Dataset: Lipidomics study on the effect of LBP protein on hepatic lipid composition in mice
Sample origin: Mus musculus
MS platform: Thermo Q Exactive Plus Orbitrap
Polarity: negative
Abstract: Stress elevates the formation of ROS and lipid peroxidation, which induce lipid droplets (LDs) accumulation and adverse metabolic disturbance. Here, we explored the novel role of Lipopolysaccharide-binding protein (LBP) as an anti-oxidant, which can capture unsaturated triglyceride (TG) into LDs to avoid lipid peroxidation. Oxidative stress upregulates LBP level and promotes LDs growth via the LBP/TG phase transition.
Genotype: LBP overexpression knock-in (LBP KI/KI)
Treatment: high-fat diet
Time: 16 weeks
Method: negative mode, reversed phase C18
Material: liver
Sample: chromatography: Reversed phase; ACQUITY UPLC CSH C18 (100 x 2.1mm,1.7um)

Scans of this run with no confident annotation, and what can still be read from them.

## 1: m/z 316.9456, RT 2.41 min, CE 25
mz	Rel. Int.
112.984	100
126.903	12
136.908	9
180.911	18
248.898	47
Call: Likely inorganic or metal-containing ion. Estimated probability 0.80. The spectrum may be mixed.

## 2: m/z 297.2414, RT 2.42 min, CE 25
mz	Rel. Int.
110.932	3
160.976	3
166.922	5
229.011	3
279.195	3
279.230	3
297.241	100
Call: Mass differences fit H2O to 279.230. Best ion formula, uncertain: C18H33O3-. This scan alone may not settle the call.

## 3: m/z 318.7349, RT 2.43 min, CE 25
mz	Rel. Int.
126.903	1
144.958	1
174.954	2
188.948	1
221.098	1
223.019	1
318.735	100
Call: Likely inorganic or metal-containing ion. Estimated probability 0.80.

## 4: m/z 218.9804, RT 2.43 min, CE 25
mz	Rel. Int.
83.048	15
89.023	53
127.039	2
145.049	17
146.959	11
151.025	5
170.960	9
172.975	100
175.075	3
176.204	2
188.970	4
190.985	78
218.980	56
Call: Likely inorganic or metal-containing ion. Estimated probability 0.80.

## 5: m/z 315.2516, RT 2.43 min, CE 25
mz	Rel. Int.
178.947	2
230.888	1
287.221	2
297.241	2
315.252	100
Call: Mass differences fit H2O to 297.241. Ion formula C18H35O4-; adduct and structure open. This scan alone may not settle the call. Estimated probability 0.90.

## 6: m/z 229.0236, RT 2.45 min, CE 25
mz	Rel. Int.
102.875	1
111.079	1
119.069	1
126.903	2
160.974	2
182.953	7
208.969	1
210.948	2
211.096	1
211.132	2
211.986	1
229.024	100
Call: Likely inorganic or metal-containing ion. Estimated probability 0.80.

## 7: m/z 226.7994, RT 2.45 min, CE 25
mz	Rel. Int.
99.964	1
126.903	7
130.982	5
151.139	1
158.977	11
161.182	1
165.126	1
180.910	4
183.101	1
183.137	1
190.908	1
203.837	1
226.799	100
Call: Likely inorganic or metal-containing ion. Estimated probability 0.80.

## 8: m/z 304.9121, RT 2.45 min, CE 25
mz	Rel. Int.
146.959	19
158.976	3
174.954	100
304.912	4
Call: Likely inorganic or metal-containing ion. This scan alone may not settle the call. Estimated probability 0.78.

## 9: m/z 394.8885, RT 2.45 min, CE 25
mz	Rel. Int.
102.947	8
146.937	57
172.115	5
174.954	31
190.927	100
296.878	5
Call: Likely inorganic or metal-containing ion. Estimated probability 0.80.

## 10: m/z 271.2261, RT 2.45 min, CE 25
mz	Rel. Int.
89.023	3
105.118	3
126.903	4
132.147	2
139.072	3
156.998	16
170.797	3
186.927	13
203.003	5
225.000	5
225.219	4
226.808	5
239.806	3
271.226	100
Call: Ion formula C16H31O3-; adduct and structure open. This scan alone may not settle the call.

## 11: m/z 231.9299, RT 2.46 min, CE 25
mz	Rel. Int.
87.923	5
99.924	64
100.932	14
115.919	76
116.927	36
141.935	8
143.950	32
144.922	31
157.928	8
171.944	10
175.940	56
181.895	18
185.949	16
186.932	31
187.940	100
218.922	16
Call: Likely inorganic or metal-containing ion. Estimated probability 0.80.

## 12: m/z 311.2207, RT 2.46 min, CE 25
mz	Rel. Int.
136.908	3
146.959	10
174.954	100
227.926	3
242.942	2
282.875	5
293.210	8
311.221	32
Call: Best ion formula, uncertain: C18H31O4-. Some main peaks are unassigned, so the spectrum may be mixed. The spectrum may be mixed.

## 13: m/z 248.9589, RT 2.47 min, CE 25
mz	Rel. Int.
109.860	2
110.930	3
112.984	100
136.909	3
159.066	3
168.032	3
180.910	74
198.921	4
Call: Likely inorganic or metal-containing ion. Estimated probability 0.80. The spectrum may be mixed.

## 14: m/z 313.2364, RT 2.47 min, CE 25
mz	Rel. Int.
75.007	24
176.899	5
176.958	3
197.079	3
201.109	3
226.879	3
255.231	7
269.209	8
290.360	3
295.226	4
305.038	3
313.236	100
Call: Mass differences fit H2O to 295.226. Best ion formula, uncertain: C18H33O4-.

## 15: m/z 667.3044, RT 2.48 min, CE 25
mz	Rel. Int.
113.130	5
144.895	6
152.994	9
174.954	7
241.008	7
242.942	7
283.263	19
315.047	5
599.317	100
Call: Probably LPI 18:0, C27H53O12P, as [M-H+HCOONa]-. Another ion of the same compound would help confirm this. Estimated probability 0.79.

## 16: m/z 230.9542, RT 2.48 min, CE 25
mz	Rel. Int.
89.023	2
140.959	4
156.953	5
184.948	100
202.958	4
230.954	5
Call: Likely inorganic or metal-containing ion. Estimated probability 0.80.

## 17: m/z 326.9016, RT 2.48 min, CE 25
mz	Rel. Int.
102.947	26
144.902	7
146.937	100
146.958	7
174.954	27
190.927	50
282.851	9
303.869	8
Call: Likely inorganic or metal-containing ion. Estimated probability 0.80.

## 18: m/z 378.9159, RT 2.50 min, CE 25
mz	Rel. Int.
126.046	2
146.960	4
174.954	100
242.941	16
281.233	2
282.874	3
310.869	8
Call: Likely inorganic or metal-containing ion. Estimated probability 0.80.

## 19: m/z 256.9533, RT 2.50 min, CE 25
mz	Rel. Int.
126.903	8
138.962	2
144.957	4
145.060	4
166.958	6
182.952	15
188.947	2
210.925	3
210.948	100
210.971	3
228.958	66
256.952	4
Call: Likely inorganic or metal-containing ion. Estimated probability 0.80.
